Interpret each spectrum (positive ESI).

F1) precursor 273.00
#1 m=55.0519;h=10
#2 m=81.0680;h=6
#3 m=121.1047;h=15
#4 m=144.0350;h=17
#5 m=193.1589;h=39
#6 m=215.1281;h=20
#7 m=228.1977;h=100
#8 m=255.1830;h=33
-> Likely inorganic or metal-containing ion. This scan alone may not settle the call. Observed at 1124 s.

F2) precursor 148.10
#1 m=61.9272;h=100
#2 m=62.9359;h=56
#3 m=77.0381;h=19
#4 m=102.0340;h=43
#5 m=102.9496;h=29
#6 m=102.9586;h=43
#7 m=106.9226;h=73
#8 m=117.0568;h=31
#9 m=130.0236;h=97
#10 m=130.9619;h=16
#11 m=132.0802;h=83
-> Likely inorganic or metal-containing ion. This scan alone may not settle the call. Observed at 1125 s.

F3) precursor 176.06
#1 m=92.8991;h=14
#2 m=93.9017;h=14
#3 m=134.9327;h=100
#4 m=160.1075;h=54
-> Likely inorganic or metal-containing ion. This scan alone may not settle the call. Observed at 1127 s.

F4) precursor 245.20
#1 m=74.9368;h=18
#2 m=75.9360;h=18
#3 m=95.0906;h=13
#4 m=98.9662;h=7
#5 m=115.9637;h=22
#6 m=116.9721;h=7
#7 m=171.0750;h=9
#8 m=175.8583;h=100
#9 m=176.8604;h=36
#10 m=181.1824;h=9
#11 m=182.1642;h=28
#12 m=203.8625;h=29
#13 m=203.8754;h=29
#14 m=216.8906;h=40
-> Likely inorganic or metal-containing ion. This scan alone may not settle the call. Observed at 1124 s.

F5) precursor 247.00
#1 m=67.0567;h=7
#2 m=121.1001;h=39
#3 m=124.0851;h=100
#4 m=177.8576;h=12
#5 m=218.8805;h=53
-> Likely inorganic or metal-containing ion. This scan alone may not settle the call. Observed at 1124 s.

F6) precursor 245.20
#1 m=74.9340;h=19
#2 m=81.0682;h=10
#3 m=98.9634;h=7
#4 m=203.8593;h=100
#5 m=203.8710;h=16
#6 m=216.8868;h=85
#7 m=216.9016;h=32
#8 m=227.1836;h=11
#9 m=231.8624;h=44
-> Likely inorganic or metal-containing ion. Observed at 1126 s.

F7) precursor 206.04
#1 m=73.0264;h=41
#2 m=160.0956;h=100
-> Likely inorganic or metal-containing ion. This scan alone may not settle the call. Observed at 1125 s.

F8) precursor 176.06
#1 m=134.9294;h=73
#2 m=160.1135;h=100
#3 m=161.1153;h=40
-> Likely inorganic or metal-containing ion. This scan alone may not settle the call. Observed at 1124 s.

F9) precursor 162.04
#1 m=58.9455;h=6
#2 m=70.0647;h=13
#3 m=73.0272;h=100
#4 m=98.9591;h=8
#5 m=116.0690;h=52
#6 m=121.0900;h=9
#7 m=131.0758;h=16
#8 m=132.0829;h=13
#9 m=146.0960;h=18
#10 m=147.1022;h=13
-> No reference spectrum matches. No confident formula. Observed at 1124 s.

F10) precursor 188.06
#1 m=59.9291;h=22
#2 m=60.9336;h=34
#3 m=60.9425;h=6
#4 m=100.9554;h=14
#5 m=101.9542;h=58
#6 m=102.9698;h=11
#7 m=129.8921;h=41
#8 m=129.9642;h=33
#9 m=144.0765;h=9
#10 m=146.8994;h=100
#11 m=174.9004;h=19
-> Likely inorganic or metal-containing ion. Observed at 1124 s.

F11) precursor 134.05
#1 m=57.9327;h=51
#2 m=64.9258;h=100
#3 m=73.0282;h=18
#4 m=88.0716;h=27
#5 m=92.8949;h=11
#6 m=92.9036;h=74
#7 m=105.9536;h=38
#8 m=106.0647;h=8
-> Likely inorganic or metal-containing ion. Observed at 1125 s.

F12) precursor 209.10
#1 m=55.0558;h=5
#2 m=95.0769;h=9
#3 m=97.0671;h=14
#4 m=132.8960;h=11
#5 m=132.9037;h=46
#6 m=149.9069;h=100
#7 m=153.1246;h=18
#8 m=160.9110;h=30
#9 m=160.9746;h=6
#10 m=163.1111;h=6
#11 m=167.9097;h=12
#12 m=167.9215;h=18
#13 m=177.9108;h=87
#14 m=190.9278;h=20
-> Likely inorganic or metal-containing ion. Observed at 1124 s.

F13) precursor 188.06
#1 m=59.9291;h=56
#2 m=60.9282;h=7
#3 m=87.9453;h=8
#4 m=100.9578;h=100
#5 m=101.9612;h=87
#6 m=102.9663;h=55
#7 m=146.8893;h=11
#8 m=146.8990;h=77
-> Likely inorganic or metal-containing ion. Observed at 1127 s.

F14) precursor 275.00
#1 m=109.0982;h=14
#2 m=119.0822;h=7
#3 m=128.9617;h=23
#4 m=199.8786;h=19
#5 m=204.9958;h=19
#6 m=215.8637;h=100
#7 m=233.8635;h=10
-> Likely inorganic or metal-containing ion. This scan alone may not settle the call. Observed at 1124 s.

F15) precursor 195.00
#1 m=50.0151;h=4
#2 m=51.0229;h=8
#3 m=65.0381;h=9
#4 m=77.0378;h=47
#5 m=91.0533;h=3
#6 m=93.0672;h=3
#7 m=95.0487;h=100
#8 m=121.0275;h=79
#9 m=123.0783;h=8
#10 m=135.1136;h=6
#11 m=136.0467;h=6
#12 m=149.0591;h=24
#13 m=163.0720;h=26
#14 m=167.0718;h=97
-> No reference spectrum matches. No confident formula. Observed at 1129 s.

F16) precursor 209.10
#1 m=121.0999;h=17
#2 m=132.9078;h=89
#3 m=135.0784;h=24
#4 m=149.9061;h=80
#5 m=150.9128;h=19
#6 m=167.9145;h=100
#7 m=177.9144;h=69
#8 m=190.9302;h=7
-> Likely inorganic or metal-containing ion. Observed at 1129 s.

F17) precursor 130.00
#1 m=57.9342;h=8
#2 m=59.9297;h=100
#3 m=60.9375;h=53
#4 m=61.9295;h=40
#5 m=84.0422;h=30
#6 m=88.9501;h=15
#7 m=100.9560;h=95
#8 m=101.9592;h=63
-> Likely inorganic or metal-containing ion. Observed at 1126 s.

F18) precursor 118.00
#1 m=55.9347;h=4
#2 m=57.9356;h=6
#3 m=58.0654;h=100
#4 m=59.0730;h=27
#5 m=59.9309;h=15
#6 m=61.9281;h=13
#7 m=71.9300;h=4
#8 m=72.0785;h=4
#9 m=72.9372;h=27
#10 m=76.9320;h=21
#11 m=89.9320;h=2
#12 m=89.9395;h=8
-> Likely inorganic or metal-containing ion. This scan alone may not settle the call. Observed at 1128 s.

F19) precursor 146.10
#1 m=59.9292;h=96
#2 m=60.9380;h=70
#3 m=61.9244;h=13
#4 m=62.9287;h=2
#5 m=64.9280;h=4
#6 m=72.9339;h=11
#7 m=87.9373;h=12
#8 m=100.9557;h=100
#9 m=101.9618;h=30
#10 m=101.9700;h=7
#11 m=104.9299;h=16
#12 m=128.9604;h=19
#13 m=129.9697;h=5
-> Likely inorganic or metal-containing ion. Observed at 1128 s.

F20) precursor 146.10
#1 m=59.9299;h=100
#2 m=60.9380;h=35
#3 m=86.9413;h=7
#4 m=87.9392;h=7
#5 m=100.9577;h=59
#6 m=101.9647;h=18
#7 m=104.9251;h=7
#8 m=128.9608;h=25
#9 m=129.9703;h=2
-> Likely inorganic or metal-containing ion. Observed at 1125 s.

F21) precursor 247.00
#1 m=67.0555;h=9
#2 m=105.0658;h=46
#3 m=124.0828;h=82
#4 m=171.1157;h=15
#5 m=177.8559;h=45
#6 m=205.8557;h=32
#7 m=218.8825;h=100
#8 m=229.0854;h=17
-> Likely inorganic or metal-containing ion. Observed at 1126 s.

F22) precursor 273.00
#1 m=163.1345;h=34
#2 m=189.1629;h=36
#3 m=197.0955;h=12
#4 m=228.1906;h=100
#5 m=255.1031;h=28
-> Likely inorganic or metal-containing ion. This scan alone may not settle the call. Observed at 1127 s.

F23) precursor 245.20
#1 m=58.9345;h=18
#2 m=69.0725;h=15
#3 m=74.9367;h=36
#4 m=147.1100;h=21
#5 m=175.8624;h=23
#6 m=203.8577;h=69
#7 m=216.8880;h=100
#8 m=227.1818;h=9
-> Likely inorganic or metal-containing ion. Observed at 1129 s.

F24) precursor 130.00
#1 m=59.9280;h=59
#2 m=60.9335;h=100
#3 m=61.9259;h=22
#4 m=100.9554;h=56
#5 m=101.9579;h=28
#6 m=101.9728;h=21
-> Likely inorganic or metal-containing ion. Observed at 1128 s.

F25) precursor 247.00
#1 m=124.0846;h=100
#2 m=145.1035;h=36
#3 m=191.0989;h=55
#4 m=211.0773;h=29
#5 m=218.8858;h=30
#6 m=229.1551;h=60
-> Likely inorganic or metal-containing ion. This scan alone may not settle the call. Observed at 1129 s.

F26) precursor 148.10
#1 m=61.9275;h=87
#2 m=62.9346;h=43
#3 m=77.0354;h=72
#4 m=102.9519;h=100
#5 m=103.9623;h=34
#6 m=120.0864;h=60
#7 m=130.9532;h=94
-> Likely inorganic or metal-containing ion. This scan alone may not settle the call. Observed at 1127 s.

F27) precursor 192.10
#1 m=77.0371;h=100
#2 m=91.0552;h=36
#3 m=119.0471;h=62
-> Likely inorganic or metal-containing ion. This scan alone may not settle the call. Observed at 1125 s.

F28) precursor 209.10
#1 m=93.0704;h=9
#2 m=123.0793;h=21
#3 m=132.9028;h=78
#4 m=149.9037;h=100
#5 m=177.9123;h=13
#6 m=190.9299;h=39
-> Likely inorganic or metal-containing ion. This scan alone may not settle the call. Observed at 1126 s.

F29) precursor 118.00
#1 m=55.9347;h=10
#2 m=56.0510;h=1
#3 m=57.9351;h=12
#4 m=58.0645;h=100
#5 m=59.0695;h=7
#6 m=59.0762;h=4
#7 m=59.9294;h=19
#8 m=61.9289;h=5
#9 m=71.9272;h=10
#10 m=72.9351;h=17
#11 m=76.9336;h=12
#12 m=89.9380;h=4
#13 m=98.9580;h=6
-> Likely inorganic or metal-containing ion. This scan alone may not settle the call. Observed at 1126 s.

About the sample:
Organism or sample type: Mus musculus
MS platform: ABI Sciex 5600 TripleTOF
Sample: genotype: Ahr heterozygous (Ahr+/-); treatment: none (chow diet); material: serum; chromatography: Reversed phase; ACQUITY UPLC BEH C18 (100 x 2.1mm,1.7um)
Study: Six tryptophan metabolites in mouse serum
